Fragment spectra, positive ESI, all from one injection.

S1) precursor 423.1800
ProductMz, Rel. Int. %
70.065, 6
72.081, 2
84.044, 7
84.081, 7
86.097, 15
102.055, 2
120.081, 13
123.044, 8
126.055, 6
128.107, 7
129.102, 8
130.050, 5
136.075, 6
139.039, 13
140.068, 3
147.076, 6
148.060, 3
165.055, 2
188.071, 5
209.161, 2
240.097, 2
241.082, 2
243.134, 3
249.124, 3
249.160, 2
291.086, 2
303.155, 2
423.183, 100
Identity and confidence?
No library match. No confident formula. Low-mass fragments fit 147.076 C5H11N2O3+, 130.050 C5H8NO3+, 120.081 C8H10N+, 102.055 C4H8NO2+, 86.097 C5H12N+, 84.081 C5H10N+, 84.044 C4H6NO+, 72.081 C4H10N+, 70.065 C4H8N+. tR 68 s.

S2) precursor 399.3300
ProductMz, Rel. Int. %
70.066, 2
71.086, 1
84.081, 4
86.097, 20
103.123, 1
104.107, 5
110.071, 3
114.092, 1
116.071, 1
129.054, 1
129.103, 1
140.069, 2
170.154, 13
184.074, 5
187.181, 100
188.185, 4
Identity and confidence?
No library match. Tentative formulas, best first: C21H43N4O3+ 0.08. Low-mass fragments fit 104.107 C5H14NO+, 86.097 C5H12N+. tR 67 s.

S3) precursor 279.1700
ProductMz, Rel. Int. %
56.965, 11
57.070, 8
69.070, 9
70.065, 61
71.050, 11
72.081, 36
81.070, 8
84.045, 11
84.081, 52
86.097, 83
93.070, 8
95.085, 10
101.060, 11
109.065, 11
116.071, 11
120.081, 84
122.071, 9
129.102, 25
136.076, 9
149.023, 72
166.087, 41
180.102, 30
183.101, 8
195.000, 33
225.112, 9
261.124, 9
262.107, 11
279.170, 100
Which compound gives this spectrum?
[M+H]+ of C15H22N2O3; probably H-Leu-Phe-OH, CC(C)CC(N)C(=O)NC(Cc1ccccc1)C(=O)O or a near isomer. Likely class: Carboxylic acids and derivatives. Confidence 0.76. tR 71 s.
Peak formulas, by exact mass: 279.170 = C15H23N2O3+ (precursor); 183.101 = C10H15O3+ (loss of C5H8N2); 180.102 = C10H14NO2+ (loss of C5H9NO); 166.087 = C9H12NO2+; 149.023 = C8H5O3+; 136.076 = C8H10NO+; 129.102 = C6H13N2O+; 120.081 = C8H10N+; 116.071 = C5H10NO2+; 109.065 = C7H9O+; 101.060 = C5H9O2+; 95.085 = C7H11+; 93.070 = C7H9+; 86.097 = C5H12N+; 84.081 = C5H10N+; 84.045 = C4H6NO+; 81.070 = C6H9+; 72.081 = C4H10N+; 71.050 = C4H7O+; 70.065 = C4H8N+; 69.070 = C5H9+; 57.070 = C4H9+
Candidates for C15H22N2O3 [M+H]+, with the chance of each: H-Leu-Phe-OH, CC(C)CC(N)C(=O)NC(Cc1ccccc1)C(=O)O (25%); H-Ile-Phe, CCC(C)C(N)C(=O)NC(Cc1ccccc1)C(=O)O (11%); H-Phe-Leu-OH, CC(C)CC(NC(=O)C(N)Cc1ccccc1)C(=O)O (4%); not listed (60%)

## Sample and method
Organism: Homo sapiens
Acquired on: Q Exactive
This injection: extract: ethanol-water (9:1); clinical group: healthy; material: feces; method: C18 positive ESI, Q Exactive
Study: Amerindians UrbanizationGradient
